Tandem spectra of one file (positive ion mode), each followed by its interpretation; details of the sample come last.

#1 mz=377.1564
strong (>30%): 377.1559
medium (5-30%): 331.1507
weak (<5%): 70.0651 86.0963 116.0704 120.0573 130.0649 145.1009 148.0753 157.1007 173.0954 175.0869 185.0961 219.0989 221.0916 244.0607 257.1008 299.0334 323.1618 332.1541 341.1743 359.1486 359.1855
Ion C18H26NaO7+, likely [M+Na]+ of C18H26O7; structure open. Confidence 0.86. Observed at 3.3 min.

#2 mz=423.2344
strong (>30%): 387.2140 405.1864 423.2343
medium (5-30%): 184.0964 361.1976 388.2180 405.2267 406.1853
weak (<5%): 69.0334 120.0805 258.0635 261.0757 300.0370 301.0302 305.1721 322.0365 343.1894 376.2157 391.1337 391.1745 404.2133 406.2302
Ion formula probably C21H36NaO7+. Observed at 3.3 min.

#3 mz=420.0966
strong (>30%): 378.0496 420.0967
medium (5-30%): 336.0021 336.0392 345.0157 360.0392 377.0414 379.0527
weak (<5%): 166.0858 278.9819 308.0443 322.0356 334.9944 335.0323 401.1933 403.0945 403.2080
Probably not a sample metabolite as such: iron adduct ion, FeC18H24N2O6+. Confidence 0.83. Observed at 3.3 min.

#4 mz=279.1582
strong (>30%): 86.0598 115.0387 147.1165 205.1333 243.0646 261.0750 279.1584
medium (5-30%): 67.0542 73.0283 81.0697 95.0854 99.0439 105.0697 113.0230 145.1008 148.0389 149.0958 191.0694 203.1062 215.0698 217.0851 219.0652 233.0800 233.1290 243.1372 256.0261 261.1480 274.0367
Ion formula C16H23O4+; adduct and structure open. Confidence 0.96. Observed at 3.3 min.

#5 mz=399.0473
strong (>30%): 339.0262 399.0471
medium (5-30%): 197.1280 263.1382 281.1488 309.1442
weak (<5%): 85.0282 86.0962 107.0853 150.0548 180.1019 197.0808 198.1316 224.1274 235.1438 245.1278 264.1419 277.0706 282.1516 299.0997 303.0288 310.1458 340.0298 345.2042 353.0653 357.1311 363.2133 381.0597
Ion formula probably C15H18Cl2N2NaO5+. This ion alone may not settle the call. Confidence 0.73. Observed at 3.3 min.

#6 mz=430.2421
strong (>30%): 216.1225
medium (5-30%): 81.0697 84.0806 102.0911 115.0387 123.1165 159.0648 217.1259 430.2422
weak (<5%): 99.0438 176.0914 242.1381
Likely COC(=O)CCC(=O)OCCN1C(C)(C)CC(OC(=O)CCC(=O)OC)CC1(C)C (C21H35NO8, [M+H]+). Likely class: Carboxylic acids and derivatives. Confidence 0.78. Observed at 3.3 min.
Candidates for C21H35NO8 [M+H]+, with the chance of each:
COC(=O)CCC(=O)OCCN1C(C)(C)CC(OC(=O)CCC(=O)OC)CC1(C)C 78%
something else 22%

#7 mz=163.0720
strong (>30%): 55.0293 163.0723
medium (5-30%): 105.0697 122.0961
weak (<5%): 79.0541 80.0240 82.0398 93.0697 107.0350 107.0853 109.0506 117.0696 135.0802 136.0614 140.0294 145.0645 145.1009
Low-mass fragments fit 109.0506 C4H5N4+, 82.0398 C3H4N3+, 55.0293 C2H3N2+. Observed at 3.3 min.

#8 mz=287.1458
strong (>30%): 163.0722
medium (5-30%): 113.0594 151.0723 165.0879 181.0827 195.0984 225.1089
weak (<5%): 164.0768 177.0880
No annotation. Observed at 3.3 min.

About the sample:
Organism or sample type: Alternaria
Mass spectrometer: Q Exactive
Study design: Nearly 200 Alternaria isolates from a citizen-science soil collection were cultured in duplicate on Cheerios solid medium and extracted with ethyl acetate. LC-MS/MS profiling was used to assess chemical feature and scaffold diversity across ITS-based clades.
Time: 3 weeks
Method: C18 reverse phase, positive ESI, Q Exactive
Material: fungal culture extract
Extract: ethyl acetate
Data set: Chemical and Genetic Fungal Diversity
MassIVE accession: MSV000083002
